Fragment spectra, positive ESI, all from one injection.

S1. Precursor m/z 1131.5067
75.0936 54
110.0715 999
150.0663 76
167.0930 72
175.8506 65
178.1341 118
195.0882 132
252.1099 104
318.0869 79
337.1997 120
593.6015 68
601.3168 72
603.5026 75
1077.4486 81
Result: Fragments with one fitting formula: 167.0930 C7H11N4O+, 110.0715 C5H8N3+. Retention time: 2.1 min.

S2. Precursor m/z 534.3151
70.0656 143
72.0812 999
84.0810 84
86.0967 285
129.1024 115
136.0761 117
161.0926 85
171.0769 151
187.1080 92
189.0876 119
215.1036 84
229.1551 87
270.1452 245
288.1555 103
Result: Fragments with one fitting formula: 171.0769 C7H11N2O3+, 161.0926 C6H13N2O3+, 136.0761 C8H10NO+, 86.0967 C5H12N+, 84.0810 C5H10N+, 72.0812 C4H10N+, 70.0656 C4H8N+. Retention time: 2.5 min.

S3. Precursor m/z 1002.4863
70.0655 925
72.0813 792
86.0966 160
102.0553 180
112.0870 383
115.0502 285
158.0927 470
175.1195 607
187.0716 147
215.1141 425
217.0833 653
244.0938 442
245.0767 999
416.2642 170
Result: Fragments with one fitting formula: 158.0927 C6H12N3O2+, 115.0502 C4H7N2O2+, 112.0870 C5H10N3+, 102.0553 C4H8NO2+, 86.0966 C5H12N+, 72.0813 C4H10N+, 70.0655 C4H8N+. Retention time: 2.2 min.

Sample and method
Species: Mus musculus
Acquired on: Q Exactive
Sample: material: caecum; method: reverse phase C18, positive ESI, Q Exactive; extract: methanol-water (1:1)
Study: ABX 3D Mouse Plates 1-16
